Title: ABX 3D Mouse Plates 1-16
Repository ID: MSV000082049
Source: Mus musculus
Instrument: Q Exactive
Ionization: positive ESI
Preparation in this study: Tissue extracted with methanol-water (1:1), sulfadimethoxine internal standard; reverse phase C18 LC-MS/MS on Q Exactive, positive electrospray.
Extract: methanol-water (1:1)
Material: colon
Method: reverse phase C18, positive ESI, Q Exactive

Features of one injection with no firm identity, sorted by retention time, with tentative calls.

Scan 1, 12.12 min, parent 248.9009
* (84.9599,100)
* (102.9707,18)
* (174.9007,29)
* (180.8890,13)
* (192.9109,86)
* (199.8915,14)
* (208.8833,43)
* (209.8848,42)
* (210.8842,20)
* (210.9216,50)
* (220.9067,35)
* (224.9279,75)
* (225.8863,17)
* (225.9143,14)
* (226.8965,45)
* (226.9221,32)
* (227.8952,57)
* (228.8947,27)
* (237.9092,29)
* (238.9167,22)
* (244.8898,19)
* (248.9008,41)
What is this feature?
Likely inorganic or metal-containing ion. Confidence 0.80.

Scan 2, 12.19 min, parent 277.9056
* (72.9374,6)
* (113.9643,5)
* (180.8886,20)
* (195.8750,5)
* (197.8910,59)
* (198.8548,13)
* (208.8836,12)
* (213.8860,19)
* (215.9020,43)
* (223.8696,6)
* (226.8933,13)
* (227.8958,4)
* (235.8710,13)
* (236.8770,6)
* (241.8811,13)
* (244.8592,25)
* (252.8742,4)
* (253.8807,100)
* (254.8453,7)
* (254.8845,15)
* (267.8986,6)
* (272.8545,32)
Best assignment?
Likely inorganic or metal-containing ion. Confidence 0.80.

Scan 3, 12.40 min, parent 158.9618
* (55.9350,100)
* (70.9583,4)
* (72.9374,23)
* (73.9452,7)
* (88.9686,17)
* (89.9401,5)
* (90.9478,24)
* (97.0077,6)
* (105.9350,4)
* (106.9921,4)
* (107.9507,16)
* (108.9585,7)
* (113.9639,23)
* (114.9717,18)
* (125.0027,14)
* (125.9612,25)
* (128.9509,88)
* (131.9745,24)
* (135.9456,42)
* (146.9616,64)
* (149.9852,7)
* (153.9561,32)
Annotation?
Likely inorganic or metal-containing ion. Confidence 0.80.
